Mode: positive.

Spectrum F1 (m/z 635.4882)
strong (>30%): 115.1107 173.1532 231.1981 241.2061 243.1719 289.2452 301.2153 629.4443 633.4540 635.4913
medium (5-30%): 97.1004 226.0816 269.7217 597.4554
By mass alone: 97.1004 C7H13+. It comes off at 560 s.

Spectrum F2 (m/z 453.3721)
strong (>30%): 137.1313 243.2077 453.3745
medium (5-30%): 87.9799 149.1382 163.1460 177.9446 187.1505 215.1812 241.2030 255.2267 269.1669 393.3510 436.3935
Best ion formula, uncertain: C31H49O2+. Much of the strong signal is not assigned to this ion. It comes off at 560 s.

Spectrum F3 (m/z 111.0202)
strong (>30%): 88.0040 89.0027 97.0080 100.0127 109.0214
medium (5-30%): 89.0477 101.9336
Best ion formula, uncertain: C2H8O3P+. A better scan would help confirm this. Much of the strong signal is not assigned to this ion. It comes off at 563 s.

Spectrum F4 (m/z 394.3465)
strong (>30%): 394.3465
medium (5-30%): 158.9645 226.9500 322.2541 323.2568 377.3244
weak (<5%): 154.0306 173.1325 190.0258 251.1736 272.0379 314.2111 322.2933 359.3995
Best ion formula, uncertain: C28H44N+. A better scan would help confirm this. It comes off at 563 s.

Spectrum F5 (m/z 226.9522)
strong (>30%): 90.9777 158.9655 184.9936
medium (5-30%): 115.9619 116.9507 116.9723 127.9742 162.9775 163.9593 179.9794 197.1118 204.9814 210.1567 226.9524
Reads as salt cluster ion (C3HO4F3Na3+). A better scan would help confirm this. (p = 0.95). It comes off at 568 s.

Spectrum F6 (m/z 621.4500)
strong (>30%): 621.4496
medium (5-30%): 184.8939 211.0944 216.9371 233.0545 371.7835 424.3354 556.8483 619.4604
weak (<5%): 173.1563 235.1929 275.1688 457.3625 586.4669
Best ion formula, uncertain: C38H62NaO5+. Another ion of the same compound would help confirm this. It comes off at 580 s.

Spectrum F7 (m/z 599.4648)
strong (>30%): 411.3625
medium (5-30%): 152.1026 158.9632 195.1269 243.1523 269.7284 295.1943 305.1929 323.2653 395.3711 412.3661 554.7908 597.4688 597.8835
Best ion formula, uncertain: C38H63O5+. (p = 0.59). It comes off at 580 s.
Peak assignments: 411.3625 = C29H47O+

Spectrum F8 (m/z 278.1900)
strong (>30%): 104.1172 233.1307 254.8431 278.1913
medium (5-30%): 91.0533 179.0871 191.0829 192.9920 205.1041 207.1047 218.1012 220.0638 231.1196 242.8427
The ion is C20H24N+. It comes off at 583 s.

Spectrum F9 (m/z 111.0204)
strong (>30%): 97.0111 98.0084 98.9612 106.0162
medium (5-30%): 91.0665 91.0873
Best ion formula, uncertain: C2H8O3P+. A better scan would help confirm this. It comes off at 585 s.

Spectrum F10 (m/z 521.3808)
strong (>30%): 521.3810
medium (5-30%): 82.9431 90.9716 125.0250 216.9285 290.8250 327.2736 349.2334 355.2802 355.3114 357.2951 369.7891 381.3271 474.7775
Best ion formula, uncertain: C29H54NaO6+. Another ion of the same compound would help confirm this. It comes off at 587 s.

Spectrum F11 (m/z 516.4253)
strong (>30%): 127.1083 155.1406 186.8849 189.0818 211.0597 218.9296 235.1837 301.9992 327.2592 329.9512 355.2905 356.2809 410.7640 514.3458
Best ion formula, uncertain: C29H58NO6+. Much of the strong signal is not assigned to this ion. It comes off at 587 s.

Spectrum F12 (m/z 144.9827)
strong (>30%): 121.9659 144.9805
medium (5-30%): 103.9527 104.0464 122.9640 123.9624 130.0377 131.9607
Reads as inorganic or metal-containing ion. (p = 0.80). It comes off at 589 s.

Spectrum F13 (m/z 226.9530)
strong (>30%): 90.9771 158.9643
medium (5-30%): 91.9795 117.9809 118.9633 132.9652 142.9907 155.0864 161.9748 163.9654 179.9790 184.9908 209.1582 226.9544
Reads as salt cluster ion (C3HO4F3Na3+). A better scan would help confirm this. (p = 0.92). It comes off at 595 s.

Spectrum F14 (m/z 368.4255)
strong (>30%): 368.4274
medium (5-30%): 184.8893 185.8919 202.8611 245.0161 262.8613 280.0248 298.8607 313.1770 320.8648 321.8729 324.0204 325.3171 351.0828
Best ion formula, uncertain: C25H54N+. A better scan would help confirm this. It comes off at 595 s.

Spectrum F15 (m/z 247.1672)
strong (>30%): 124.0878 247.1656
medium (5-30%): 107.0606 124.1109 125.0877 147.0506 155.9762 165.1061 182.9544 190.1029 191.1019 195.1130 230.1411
Best ion formula, uncertain: C12H19N6+. A better scan would help confirm this. (p = 0.83). It comes off at 597 s.
Peak assignments: 107.0606 = C6H7N2+; 124.0878 = C6H10N3+; 124.1109 = C8H14N+; 230.1411 = C12H16N5+; 247.1656 = C12H19N6+ precursor

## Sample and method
Study organism: Homo sapiens
Instrument: maXis
Preparation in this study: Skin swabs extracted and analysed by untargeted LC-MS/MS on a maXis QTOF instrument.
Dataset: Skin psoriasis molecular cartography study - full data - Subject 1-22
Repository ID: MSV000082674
